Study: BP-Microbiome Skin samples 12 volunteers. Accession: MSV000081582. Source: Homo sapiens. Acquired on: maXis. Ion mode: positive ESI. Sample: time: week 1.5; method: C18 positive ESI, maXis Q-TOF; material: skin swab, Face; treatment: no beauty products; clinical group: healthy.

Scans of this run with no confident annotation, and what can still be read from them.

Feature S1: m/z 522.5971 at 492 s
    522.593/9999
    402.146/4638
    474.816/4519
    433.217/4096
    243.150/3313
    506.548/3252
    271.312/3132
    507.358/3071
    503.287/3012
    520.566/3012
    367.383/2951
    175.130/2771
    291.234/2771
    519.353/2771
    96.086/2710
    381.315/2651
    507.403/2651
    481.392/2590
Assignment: Best ion formula, uncertain: C36H76N+. This scan alone may not settle the call. Much of the strong signal is not assigned to this ion.

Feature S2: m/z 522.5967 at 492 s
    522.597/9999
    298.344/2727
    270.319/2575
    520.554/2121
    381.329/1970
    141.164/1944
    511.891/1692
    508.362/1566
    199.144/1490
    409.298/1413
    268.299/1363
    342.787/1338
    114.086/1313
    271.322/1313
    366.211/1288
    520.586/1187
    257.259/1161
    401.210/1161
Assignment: Best ion formula, uncertain: C36H76N+.

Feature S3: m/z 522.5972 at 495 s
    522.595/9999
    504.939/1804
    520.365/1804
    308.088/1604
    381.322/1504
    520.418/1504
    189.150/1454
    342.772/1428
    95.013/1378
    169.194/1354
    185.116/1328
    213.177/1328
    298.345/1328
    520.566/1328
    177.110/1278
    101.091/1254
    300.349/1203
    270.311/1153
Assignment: Best ion formula, uncertain: C36H76N+. Much of the strong signal is not assigned to this ion.

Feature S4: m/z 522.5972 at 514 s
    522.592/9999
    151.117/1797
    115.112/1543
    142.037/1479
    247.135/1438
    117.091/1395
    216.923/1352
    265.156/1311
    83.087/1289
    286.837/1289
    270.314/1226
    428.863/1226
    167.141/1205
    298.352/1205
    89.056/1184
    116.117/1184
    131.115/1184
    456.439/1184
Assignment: Best ion formula, uncertain: C36H76N+. Much of the strong signal is not assigned to this ion.

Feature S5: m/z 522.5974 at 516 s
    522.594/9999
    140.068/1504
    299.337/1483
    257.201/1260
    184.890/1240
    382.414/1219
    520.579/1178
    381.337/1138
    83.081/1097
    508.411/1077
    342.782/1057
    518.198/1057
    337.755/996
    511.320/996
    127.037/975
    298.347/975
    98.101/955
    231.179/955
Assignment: Best ion formula, uncertain: C36H76N+.

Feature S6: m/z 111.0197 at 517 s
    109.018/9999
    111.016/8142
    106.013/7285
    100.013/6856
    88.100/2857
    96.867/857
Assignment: Best ion formula, uncertain: C2H8O3P+. This scan alone may not settle the call.

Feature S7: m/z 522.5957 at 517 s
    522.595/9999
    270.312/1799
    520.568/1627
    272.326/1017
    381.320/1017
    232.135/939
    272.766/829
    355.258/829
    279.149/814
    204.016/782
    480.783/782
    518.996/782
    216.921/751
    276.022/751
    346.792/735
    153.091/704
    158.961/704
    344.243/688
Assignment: Best ion formula, uncertain: C36H76N+. This scan alone may not settle the call.

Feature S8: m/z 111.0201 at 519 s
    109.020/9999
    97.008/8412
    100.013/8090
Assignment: Best ion formula, uncertain: C2H8O3P+. This scan alone may not settle the call.

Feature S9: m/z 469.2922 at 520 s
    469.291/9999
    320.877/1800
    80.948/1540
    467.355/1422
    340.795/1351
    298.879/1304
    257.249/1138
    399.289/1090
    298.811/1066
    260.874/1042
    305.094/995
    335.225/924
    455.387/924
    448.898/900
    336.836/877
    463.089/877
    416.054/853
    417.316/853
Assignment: Best ion formula, uncertain: C27H42NaO5+. Another ion of the same compound would help confirm this.

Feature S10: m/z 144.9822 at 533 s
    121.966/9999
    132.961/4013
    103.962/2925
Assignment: Best ion formula, uncertain: C5H2N2NaS+. This scan alone may not settle the call. Much of the strong signal is not assigned to this ion.

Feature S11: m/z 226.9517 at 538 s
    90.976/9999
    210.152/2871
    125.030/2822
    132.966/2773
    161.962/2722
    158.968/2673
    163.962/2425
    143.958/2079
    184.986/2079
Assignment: Reads as inorganic or metal-containing ion. This scan alone may not settle the call.

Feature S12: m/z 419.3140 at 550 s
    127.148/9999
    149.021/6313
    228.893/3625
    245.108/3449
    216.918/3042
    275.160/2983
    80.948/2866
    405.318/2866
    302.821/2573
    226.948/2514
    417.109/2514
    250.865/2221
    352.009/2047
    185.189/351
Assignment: Best ion formula, uncertain: C26H43O4+. This scan alone may not settle the call. Much of the strong signal is not assigned to this ion.

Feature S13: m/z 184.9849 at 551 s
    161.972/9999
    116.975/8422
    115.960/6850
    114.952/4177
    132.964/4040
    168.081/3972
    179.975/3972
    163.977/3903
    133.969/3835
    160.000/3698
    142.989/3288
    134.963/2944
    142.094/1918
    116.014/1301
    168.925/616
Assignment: Reads as inorganic or metal-containing ion. This scan alone may not settle the call.

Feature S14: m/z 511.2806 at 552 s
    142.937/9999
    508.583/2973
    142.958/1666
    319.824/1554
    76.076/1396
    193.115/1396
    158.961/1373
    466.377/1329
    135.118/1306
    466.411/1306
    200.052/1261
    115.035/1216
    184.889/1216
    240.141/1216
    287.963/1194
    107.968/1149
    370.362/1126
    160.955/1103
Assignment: Small ions: 135.118 C10H15+, 76.076 C3H10NO+. Formula: undetermined. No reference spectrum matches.

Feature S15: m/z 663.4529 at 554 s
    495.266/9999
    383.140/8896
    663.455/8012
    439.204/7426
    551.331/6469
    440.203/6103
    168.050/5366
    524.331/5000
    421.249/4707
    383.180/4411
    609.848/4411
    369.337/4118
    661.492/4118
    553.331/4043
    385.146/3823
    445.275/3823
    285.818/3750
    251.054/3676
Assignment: Best ion formula, uncertain: C42H64O4P+. Much of the strong signal is not assigned to this ion.

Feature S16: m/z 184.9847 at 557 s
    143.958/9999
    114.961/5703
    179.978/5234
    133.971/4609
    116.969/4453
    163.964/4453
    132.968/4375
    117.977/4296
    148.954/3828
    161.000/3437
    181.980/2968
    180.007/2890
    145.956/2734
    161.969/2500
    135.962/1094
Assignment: Reads as inorganic or metal-containing ion. This scan alone may not settle the call.

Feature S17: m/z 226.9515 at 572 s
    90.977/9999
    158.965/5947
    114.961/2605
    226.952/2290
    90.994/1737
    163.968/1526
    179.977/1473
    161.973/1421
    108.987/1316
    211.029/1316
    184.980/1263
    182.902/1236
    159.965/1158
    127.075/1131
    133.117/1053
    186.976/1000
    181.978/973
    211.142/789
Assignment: Probably not a sample metabolite as such: salt cluster ion, C3H3O6Na4+. This scan alone may not settle the call.

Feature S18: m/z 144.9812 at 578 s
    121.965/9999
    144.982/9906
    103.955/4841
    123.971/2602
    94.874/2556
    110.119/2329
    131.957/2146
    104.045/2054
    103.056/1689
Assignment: Probably not a sample metabolite as such: iron adduct ion, FeC3H7NO2+. This scan alone may not settle the call.

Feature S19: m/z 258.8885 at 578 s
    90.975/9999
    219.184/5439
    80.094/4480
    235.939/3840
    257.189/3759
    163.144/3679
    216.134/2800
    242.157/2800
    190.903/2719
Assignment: Reads as inorganic or metal-containing ion. This scan alone may not settle the call.

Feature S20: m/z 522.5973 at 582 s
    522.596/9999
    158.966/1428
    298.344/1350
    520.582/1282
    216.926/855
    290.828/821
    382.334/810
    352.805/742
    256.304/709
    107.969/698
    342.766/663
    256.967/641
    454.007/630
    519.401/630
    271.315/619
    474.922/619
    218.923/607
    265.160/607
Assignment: Best ion formula, uncertain: C36H76N+.

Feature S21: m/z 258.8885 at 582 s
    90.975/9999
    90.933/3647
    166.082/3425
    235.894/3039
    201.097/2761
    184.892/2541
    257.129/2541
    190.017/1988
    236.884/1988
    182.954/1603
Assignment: Best ion formula, uncertain: C7H3Cl4O2+. This scan alone may not settle the call. Much of the strong signal is not assigned to this ion.

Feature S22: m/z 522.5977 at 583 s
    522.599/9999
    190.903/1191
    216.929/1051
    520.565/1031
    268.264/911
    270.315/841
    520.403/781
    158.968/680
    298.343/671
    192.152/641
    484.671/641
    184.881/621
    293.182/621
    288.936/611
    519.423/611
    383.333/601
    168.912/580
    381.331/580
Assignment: Best ion formula, uncertain: C36H76N+.

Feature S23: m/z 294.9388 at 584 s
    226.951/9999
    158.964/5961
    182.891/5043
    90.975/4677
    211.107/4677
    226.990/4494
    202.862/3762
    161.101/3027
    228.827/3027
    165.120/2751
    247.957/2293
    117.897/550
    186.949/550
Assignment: Reads as inorganic or metal-containing ion. This scan alone may not settle the call.

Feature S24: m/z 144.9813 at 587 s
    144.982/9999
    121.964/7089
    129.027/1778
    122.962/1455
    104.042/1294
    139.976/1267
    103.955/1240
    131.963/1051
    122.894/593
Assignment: Probably not a sample metabolite as such: iron adduct ion, FeC3H7NO2+. This scan alone may not settle the call.

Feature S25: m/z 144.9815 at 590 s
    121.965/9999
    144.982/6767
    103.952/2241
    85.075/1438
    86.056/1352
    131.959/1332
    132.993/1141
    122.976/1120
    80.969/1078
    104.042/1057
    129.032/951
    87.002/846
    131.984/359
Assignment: Probably not a sample metabolite as such: iron adduct ion, FeC3H7NO2+. This scan alone may not settle the call.
